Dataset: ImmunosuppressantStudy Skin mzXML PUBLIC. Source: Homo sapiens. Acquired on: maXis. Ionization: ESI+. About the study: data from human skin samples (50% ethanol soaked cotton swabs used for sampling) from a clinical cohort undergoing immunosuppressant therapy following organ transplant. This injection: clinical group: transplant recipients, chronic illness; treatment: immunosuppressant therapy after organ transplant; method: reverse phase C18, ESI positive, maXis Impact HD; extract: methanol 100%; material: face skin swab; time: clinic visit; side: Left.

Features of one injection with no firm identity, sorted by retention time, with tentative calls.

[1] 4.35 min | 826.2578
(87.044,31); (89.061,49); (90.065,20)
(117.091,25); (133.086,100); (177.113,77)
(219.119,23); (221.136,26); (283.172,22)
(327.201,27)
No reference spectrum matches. No formula scored well. By mass alone: 89.061 C4H9O2+, 87.044 C4H7O2+.

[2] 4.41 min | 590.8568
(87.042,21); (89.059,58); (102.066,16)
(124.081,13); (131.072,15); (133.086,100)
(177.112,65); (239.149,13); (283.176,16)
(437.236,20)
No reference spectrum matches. No formula scored well. By mass alone: 89.059 C4H9O2+.

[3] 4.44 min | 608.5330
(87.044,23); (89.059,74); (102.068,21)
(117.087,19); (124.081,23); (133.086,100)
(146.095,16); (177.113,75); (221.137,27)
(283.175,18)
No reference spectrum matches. No formula scored well. By mass alone: 89.059 C4H9O2+, 87.044 C4H7O2+.

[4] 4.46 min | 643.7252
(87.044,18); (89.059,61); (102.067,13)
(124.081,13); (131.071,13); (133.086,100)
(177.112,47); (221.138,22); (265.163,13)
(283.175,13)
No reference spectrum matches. No formula scored well. By mass alone: 131.071 C6H11O3+, 89.059 C4H9O2+, 87.044 C4H7O2+.

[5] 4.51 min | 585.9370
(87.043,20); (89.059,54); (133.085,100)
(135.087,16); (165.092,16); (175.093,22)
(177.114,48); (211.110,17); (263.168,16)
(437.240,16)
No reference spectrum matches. No formula scored well. By mass alone: 89.059 C4H9O2+.

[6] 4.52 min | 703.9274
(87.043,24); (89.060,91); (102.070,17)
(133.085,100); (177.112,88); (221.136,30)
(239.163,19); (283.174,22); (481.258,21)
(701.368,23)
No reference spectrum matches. No formula scored well. By mass alone: 89.060 C4H9O2+, 87.043 C4H7O2+.

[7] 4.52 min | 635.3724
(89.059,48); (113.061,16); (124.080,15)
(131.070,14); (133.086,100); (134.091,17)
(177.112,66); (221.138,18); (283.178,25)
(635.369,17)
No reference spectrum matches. No formula scored well. By mass alone: 113.061 C6H9O2+, 89.059 C4H9O2+.

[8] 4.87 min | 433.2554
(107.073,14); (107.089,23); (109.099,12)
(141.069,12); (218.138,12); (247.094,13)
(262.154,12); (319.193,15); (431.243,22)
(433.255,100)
Best ion formula, uncertain: C23H38NaO6+.

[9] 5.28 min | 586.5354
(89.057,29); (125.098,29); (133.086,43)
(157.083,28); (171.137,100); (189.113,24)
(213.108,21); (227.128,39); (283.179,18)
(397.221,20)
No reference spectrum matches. No formula scored well.

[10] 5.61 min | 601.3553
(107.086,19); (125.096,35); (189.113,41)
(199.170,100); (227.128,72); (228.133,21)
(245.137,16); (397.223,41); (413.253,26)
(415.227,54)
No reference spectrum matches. No formula scored well. By mass alone: 107.086 C8H11+.

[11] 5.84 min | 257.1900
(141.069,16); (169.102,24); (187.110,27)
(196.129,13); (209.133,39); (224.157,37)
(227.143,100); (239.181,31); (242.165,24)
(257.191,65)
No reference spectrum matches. Candidate ion formulas, none certain: C18H25O+ 0.94. Under C18H25O+: assigned ions: 227.143 C16H19O+, 209.133 C16H17+, 169.102 C13H13+, 141.069 C11H9+.

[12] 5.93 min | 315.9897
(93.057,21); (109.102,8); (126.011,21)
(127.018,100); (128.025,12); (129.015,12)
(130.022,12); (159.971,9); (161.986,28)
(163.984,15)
[M+H]+ of C13H9Cl3N2O; a weak lead is Triclocarban, O=C(Nc1ccc(Cl)cc1)Nc1ccc(Cl)c(Cl)c1 or something close to it. The selected precursor is its M+1 isotope peak.

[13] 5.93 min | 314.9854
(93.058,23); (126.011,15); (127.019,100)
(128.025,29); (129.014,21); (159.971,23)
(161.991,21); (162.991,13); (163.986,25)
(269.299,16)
Tentatively Triclocarban, O=C(Nc1ccc(Cl)cc1)Nc1ccc(Cl)c(Cl)c1 (C13H9Cl3N2O, [M+H]+). Likely class: Benzene and substituted derivatives.
Assigned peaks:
  m/z 93.058 C6H7N+•
  m/z 126.011 C6H5ClN+ loss of C7H5Cl2NO
  m/z 159.971 C6H4Cl2N+ loss of C7H6ClNO
Chance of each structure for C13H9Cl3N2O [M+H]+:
  Triclocarban, O=C(Nc1ccc(Cl)cc1)Nc1ccc(Cl)c(Cl)c1, p=0.56
  none of these, p=0.44

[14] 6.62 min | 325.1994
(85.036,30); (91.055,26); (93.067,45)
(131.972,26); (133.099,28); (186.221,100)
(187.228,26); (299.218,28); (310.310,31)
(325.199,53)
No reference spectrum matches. No formula scored well. By mass alone: 91.055 C7H7+.

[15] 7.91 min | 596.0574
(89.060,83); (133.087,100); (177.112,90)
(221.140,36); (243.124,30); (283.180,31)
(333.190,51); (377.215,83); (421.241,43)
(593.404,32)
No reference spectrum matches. No formula scored well. By mass alone: 133.087 C6H13O3+, 89.060 C4H9O2+.

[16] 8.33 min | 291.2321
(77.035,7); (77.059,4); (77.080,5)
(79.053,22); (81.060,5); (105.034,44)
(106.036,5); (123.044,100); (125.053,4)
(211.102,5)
[M+H]+ of C19H30O2; a weak lead is alkyl (c12-15) benzoate, CCCCCCCCCCCCOC(=O)c1ccccc1 or something close to it. Likely class: Benzene and substituted derivatives.
Assigned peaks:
  m/z 77.059 C3H9O2+
  m/z 79.053 C6H7+
  m/z 105.034 C7H5O+ loss of C12H26O
  m/z 123.044 C7H7O2+ loss of C12H24
Chance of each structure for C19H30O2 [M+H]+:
  alkyl (c12-15) benzoate, CCCCCCCCCCCCOC(=O)c1ccccc1, p=0.59
  2-butyloctyl benzoate, CCCCCCC(CCCC)COC(=O)c1ccccc1, p=0.06
  10-methylundecyl benzoate, CC(C)CCCCCCCCCOC(=O)c1ccccc1, p=0.04
  none of these, p=0.31

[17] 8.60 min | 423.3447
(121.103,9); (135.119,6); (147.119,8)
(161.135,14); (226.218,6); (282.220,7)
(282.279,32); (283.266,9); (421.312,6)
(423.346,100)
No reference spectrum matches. No formula scored well.

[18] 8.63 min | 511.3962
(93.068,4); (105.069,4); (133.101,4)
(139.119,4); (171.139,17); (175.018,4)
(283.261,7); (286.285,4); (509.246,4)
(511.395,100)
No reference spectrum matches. No formula scored well. By mass alone: 133.101 C10H13+.

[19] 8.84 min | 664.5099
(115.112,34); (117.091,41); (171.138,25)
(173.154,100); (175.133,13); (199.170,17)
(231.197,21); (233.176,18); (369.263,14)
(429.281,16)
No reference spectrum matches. No formula scored well. By mass alone: 117.091 C6H13O2+, 115.112 C7H15O+.

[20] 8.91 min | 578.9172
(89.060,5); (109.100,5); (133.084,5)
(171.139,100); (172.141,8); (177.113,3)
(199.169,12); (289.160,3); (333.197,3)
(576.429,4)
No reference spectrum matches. No formula scored well. By mass alone: 171.139 C10H19O2+, 109.100 C8H13+.

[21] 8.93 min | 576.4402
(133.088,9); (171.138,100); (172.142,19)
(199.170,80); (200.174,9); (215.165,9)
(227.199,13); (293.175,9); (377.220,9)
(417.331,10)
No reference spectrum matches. No formula scored well. By mass alone: 171.138 C10H19O2+.

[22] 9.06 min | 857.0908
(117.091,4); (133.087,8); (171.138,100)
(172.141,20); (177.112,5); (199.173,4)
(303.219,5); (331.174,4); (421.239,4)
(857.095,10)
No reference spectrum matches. No formula scored well. By mass alone: 171.138 C10H19O2+, 133.087 C6H13O3+.

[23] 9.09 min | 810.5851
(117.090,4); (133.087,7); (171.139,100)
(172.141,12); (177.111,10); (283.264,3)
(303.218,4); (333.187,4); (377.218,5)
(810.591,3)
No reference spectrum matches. No formula scored well. By mass alone: 171.139 C10H19O2+, 133.087 C6H13O3+.

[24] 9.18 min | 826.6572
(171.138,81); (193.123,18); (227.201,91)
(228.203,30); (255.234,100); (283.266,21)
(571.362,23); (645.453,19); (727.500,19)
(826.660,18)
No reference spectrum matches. No formula scored well.

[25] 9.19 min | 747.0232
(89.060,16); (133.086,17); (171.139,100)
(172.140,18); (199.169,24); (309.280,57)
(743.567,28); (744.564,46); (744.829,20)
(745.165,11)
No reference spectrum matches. No formula scored well. By mass alone: 171.139 C10H19O2+, 89.060 C4H9O2+.

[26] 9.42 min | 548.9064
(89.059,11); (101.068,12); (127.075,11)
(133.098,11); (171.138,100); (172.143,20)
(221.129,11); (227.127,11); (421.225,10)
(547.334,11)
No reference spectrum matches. No formula scored well. By mass alone: 171.138 C10H19O2+, 89.059 C4H9O2+.

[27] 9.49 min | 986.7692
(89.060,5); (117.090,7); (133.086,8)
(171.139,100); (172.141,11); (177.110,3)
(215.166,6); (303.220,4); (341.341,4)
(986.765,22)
Best ion formula, uncertain: C52H106NO15+. The selected precursor is its M+2 isotope peak.

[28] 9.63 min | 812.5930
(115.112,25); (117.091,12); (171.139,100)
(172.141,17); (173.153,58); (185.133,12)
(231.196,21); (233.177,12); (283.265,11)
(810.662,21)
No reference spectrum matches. No formula scored well. By mass alone: 171.139 C10H19O2+, 117.091 C6H13O2+.

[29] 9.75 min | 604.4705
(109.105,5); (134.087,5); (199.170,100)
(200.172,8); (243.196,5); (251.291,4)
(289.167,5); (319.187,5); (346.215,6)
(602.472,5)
Best ion formula, uncertain: C33H67NO6P+.
Assigned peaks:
  m/z 199.170 C12H23O2+
  m/z 243.196 C14H27O3+
  m/z 346.215 C17H33NO4P+

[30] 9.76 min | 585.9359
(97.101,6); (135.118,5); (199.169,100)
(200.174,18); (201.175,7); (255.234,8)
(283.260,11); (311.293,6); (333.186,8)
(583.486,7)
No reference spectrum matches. No formula scored well. By mass alone: 135.118 C10H15+, 97.101 C7H13+.

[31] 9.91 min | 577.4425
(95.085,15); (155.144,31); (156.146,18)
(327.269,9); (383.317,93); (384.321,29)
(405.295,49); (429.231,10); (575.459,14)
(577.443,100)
Composition C33H62NaO6+; not identified further. This scan alone may not settle the call.

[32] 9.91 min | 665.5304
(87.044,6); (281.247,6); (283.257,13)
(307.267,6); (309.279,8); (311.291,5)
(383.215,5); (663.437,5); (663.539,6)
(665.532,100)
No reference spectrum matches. No formula scored well. By mass alone: 87.044 C4H7O2+.
